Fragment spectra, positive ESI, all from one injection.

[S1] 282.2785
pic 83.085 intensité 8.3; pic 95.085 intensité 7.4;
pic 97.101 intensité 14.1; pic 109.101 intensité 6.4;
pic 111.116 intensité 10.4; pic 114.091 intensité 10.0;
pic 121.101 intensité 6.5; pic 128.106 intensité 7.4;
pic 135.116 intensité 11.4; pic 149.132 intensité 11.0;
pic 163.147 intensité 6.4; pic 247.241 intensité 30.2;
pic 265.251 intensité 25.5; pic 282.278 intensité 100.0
Tentatively the lipid FA 18:1 amide (C18H35NO, [M+H]+). RT 10.7 min.
Annotated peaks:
- 83.085 C6H11+
- 95.085 C7H11+
- 97.101 C7H13+
- 109.101 C8H13+
- 111.116 C8H15+
- 114.091 C6H12NO+
- 121.101 C9H13+
- 128.106 C7H14NO+
- 135.116 C10H15+
- 149.132 C11H17+
- 247.241 C18H31+
- 265.251 C18H33O+
- 282.278 C18H36NO+ (precursor)

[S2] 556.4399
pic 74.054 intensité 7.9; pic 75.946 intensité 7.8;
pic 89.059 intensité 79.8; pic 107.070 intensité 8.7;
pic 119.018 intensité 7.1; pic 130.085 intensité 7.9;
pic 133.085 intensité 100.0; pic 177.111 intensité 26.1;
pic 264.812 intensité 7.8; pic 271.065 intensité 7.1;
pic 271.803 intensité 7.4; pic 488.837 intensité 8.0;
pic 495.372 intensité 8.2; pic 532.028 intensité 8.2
Likely Octaethylene glycol monododecyl ether, CCCCCCCCCCCCOCCOCCOCCOCCOCCOCCOCCOCCO or a close isomer (C28H58O9, [M+NH4]+). Class: Organooxygen compounds. RT 10.1 min.
Ranked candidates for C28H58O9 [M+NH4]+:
- Octaethylene glycol monododecyl ether, CCCCCCCCCCCCOCCOCCOCCOCCOCCOCCOCCOCCO (74%)
- not listed (26%)
Annotated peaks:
- 89.059 C4H9O2+
- 107.070 C4H11O3+
- 133.085 C6H13O3+
- 177.111 C8H17O4+

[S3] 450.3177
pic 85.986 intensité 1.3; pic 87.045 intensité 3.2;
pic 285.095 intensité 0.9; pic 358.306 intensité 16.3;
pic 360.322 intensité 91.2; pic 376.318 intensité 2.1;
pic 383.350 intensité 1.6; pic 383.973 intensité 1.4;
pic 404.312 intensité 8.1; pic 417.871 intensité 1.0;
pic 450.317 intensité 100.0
Candidate ion formulas, none certain: C24H45NNaO5+, score 0.15. RT 11.2 min.

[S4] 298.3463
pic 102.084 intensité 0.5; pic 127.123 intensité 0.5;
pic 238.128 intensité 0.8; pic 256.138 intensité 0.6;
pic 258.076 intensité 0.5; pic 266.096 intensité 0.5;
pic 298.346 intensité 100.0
Ion formula probably C20H44N+. RT 9.1 min.

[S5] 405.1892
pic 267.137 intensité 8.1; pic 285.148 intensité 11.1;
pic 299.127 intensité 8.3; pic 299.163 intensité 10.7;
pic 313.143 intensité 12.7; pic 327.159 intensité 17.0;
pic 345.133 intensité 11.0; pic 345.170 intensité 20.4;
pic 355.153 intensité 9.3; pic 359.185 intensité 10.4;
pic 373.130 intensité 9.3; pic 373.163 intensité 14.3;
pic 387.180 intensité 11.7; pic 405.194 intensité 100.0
Mass differences fit CH4O to 373.163. RT 7.1 min.

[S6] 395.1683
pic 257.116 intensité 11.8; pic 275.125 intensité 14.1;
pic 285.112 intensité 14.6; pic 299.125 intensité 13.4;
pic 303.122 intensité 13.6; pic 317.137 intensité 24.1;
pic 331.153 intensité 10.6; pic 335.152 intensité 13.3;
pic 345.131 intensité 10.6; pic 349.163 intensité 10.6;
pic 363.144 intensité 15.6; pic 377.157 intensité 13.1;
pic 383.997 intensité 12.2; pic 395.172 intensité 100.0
Mass differences fit H2O to 377.157, CH2O2 + H2O to 331.153. RT 6.1 min.

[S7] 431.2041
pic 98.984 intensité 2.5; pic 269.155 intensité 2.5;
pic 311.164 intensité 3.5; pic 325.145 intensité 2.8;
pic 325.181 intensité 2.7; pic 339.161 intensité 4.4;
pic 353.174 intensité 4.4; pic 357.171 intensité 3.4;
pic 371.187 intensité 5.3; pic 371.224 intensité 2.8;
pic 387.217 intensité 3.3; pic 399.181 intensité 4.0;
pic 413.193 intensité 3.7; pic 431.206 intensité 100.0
Ion formula probably C24H31O7+. A better scan would help confirm this. RT 8.6 min.

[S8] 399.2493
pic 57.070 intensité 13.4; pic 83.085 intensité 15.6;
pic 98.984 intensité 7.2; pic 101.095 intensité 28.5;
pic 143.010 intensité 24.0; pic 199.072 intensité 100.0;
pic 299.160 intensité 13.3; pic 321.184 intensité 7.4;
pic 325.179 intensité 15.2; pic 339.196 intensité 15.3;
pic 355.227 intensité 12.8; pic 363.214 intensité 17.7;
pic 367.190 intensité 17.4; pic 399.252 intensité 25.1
[M+H]+ of C18H39O7P; best candidate, uncertain: Tri(butoxyethyl)phosphate, CCCCOCCOP(=O)(OCCOCCCC)OCCOCCCC. Class: Organic phosphoric acids and derivatives. RT 9.6 min.
Ranked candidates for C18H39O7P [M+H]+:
- Tri(butoxyethyl)phosphate, CCCCOCCOP(=O)(OCCOCCCC)OCCOCCCC (61%)
- tris[2-(2-methylpropoxy)ethyl] phosphate, CC(C)COCCOP(=O)(OCCOCC(C)C)OCCOCC(C)C (5%)
- not listed (34%)
Annotated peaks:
- 57.070 C4H9+
- 83.085 C6H11+
- 98.984 H4O4P+
- 101.095 C6H13O+
- 143.010 C2H8O5P+
- 199.072 C6H16O5P+
- 299.160 C12H28O6P+
- 399.252 C18H40O7P+ (precursor)

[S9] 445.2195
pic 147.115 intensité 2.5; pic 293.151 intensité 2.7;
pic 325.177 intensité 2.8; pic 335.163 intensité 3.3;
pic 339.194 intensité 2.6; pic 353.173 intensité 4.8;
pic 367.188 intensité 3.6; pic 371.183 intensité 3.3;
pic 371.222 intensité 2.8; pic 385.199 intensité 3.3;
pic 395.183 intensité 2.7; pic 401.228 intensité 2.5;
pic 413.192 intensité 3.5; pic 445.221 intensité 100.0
Mass differences fit CH4O to 413.192, C2H4O2 to 385.199. RT 9.0 min.

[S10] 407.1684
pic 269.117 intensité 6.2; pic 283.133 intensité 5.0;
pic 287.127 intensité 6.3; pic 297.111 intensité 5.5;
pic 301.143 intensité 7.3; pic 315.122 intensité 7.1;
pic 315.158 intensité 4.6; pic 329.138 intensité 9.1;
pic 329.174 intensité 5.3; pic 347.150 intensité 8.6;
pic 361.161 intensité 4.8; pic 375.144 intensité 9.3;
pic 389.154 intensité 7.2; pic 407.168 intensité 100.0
Likely formula C21H26O8 ([M+H]+, ion C21H27O8+). RT 6.7 min.

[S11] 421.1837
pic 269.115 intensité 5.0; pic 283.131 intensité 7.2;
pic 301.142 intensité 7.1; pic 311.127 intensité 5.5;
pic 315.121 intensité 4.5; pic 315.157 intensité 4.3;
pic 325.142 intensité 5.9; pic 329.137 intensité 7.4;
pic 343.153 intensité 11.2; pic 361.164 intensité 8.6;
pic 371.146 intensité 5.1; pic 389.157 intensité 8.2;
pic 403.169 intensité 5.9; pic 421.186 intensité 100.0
Mass differences fit CH4O to 389.157. RT 7.0 min.

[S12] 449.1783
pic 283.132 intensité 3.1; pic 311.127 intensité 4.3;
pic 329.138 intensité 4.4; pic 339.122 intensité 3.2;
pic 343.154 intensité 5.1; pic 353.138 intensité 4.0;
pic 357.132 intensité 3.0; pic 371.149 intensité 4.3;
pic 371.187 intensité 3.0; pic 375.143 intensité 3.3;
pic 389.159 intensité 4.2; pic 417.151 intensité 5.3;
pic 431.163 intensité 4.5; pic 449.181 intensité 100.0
The ion is C23H29O9+. A better scan would help confirm this. RT 6.3 min.
Annotated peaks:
- 283.132 C18H19O3+
- 311.127 C19H19O4+
- 329.138 C19H21O5+
- 357.132 C20H21O6+
- 375.143 C20H23O7+
- 389.159 C21H25O7+
- 417.151 C22H25O8+
- 449.181 C23H29O9+ (precursor)

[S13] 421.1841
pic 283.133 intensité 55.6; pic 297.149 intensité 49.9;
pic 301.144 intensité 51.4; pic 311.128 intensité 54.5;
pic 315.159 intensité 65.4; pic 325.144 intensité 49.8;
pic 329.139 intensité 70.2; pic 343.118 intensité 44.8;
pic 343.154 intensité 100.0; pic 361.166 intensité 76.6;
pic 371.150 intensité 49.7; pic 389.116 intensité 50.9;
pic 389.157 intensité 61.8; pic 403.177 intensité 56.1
Mass differences fit CH4O to 389.157. RT 6.4 min.

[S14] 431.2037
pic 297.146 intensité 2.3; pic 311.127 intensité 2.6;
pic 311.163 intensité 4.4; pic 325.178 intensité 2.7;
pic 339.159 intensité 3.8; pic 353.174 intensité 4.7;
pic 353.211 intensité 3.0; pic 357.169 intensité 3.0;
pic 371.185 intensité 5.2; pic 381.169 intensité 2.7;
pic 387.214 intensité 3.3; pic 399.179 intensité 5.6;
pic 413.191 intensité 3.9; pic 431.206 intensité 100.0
Candidate ion formulas, none certain: C24H31O7+, score 0.61. The first would be C24H30O7 as [M+H]+. If C24H31O7+: main product ions: 399.179 C23H27O6+, 387.214 C23H31O5+, 381.169 C23H25O5+, 371.185 C22H27O5+, 357.169 C21H25O5+, 353.174 C22H25O4+, 325.178 C21H25O3+, 311.163 C20H23O3+, 311.127 C19H19O4+, 297.146 C19H21O3+. Mass differences fit H2O to 413.191, CO2 to 387.214. RT 8.5 min.

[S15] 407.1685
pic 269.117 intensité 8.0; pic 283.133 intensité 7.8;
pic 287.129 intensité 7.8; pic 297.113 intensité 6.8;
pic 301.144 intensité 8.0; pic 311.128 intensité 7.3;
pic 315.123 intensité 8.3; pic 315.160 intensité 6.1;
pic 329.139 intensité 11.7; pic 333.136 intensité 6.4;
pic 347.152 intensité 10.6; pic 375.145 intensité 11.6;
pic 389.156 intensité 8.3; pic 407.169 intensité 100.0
Ion formula probably C21H27O8+. A better scan would help confirm this. RT 6.2 min.

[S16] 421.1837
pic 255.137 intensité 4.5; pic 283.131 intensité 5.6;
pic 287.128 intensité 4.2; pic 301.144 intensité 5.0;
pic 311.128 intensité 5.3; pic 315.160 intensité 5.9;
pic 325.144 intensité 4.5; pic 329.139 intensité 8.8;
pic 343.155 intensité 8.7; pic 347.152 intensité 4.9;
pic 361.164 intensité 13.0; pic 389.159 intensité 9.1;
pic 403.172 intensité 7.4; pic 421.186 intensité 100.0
The ion is C22H29O8+. A better scan would help confirm this. RT 7.2 min.

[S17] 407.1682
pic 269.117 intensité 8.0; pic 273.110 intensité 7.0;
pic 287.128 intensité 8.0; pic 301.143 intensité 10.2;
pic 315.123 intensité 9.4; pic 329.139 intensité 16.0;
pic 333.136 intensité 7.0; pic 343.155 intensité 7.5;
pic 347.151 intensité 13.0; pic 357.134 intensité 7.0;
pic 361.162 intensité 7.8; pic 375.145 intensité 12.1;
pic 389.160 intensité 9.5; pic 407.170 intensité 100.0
Likely formula C21H26O8 ([M+H]+, ion C21H27O8+). RT 6.0 min.

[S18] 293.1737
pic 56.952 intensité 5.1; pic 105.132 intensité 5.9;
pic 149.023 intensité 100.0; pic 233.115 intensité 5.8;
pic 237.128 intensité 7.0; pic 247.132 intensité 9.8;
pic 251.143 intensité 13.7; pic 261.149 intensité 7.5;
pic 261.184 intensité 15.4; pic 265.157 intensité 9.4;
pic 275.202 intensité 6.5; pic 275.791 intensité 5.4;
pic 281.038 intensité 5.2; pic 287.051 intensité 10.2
Likely formula C17H24O4 ([M+H]+, ion C17H25O4+). Class: Benzene and substituted derivatives. RT 9.5 min.
Ranked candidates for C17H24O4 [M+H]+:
- monoisononyl phthalate, CC(C)CCCCCCOC(=O)c1ccccc1C(=O)O (8%)
- 2-(3-methyloctan-4-yloxycarbonyl)benzoic acid, CCCCC(OC(=O)c1ccccc1C(=O)O)C(C)CC (3%)
- not listed (89%)
Annotated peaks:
- 149.023 C8H5O3+
- 247.132 C15H19O3+

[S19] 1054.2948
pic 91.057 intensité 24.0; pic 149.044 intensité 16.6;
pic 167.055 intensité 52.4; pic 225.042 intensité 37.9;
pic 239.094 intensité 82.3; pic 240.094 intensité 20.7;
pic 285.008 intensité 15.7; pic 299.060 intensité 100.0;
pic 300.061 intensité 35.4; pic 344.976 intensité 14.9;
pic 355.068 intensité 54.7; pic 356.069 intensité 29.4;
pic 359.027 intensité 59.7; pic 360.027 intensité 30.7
Reads as siloxane background ion. RT 11.0 min.

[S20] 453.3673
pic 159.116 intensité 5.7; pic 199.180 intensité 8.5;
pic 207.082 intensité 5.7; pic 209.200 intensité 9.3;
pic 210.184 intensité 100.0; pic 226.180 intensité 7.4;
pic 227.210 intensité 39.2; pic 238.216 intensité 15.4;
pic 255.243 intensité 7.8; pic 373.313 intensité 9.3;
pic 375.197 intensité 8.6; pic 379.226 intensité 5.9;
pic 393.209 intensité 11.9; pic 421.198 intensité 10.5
Ion formula probably C26H49N2O4+. RT 8.9 min.
Annotated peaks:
- 159.116 C12H15+
- 199.180 C11H23N2O+
- 209.200 C13H25N2+
- 210.184 C13H24NO+
- 226.180 C13H24NO2+
- 227.210 C13H27N2O+
- 238.216 C15H28NO+
- 255.243 C15H31N2O+

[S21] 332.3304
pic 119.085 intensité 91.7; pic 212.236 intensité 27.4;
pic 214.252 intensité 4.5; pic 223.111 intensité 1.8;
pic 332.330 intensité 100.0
Likely dodecyl-[(4-ethylphenyl)methyl]-dimethylazanium, CCCCCCCCCCCC[N+](C)(C)Cc1ccc(CC)cc1 or a close isomer (C23H42N, [M]+). Class: Benzene and substituted derivatives. RT 9.2 min.
Ranked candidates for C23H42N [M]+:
- dodecyl-[(4-ethylphenyl)methyl]-dimethylazanium, CCCCCCCCCCCC[N+](C)(C)Cc1ccc(CC)cc1 (72%)
- not listed (28%)
Annotated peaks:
- 119.085 C9H11+
- 212.236 C14H30N+
- 214.252 C14H32N+
- 332.330 C23H42N+ (precursor)

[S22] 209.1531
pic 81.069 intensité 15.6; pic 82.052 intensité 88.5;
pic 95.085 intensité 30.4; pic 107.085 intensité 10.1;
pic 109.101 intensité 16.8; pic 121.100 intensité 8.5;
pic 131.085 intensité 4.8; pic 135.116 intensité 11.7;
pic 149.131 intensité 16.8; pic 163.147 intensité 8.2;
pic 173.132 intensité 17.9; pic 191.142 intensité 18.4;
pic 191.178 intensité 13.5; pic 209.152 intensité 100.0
The ion is C13H21O2+. RT 10.9 min.
Annotated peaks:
- 81.069 C6H9+
- 95.085 C7H11+
- 107.085 C8H11+
- 109.101 C8H13+
- 121.100 C9H13+
- 131.085 C10H11+
- 135.116 C10H15+
- 149.131 C11H17+
- 163.147 C12H19+
- 173.132 C13H17+
- 191.142 C13H19O+
- 209.152 C13H21O2+ (precursor)

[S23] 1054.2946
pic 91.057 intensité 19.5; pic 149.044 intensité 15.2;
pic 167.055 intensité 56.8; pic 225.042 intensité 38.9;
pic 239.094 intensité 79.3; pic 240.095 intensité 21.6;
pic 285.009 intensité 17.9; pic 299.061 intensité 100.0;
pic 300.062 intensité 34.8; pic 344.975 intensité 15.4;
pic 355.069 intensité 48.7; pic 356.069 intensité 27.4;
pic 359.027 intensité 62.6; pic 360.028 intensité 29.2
Reads as siloxane background ion. RT 11.0 min.

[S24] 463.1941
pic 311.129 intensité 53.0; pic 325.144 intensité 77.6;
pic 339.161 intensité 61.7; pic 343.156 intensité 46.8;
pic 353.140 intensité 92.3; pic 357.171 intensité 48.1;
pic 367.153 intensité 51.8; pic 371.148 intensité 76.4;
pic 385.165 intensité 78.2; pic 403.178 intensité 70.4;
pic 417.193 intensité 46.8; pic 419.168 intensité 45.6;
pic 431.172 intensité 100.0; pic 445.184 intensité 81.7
The ion is C24H31O9+. A better scan would help confirm this. RT 6.6 min.

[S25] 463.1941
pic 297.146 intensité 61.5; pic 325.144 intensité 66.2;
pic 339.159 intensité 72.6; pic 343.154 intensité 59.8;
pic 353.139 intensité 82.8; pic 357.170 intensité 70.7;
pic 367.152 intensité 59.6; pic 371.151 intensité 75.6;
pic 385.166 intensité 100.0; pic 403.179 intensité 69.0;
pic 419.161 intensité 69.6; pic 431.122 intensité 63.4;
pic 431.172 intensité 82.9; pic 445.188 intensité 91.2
The ion is C24H31O9+. A better scan would help confirm this. RT 6.3 min.

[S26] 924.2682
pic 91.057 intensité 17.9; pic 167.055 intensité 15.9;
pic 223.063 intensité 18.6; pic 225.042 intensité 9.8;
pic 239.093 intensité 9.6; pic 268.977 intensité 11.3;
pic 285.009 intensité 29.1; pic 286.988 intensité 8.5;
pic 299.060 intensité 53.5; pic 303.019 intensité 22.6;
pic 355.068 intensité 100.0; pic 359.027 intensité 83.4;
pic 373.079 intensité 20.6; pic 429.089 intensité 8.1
Reads as siloxane background ion. RT 11.0 min.

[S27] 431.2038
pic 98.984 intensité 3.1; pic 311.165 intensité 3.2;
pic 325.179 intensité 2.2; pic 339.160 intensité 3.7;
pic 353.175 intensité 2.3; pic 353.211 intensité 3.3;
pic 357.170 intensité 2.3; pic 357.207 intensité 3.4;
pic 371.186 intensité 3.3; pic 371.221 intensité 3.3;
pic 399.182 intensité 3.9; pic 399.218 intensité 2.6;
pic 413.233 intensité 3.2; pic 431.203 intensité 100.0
Ion formula probably C24H31O7+. A better scan would help confirm this. RT 8.8 min.

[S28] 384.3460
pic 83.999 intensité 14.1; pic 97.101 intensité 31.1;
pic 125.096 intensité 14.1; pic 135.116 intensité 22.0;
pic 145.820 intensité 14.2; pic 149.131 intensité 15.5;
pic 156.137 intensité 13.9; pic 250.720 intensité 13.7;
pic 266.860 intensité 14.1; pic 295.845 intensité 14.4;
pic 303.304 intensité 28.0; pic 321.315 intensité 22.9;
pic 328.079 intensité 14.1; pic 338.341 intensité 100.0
The ion is C23H46NO3+. RT 11.1 min.

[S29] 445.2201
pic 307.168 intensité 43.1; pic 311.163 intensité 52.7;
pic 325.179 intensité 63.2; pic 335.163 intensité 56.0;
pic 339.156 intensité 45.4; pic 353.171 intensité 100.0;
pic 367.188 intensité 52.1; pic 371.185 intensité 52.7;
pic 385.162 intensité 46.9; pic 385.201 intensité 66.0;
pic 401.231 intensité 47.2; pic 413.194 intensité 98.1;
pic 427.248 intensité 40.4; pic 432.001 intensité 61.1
Mass differences fit CO2 to 401.231. RT 8.7 min.

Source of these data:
Source given for the study: environmental samples
Mass spectrometer: Q Exactive
Sample metadata: material: deep seawater dissolved organic matter; setting: Station M, Pacific, deep water (>500 m)
Data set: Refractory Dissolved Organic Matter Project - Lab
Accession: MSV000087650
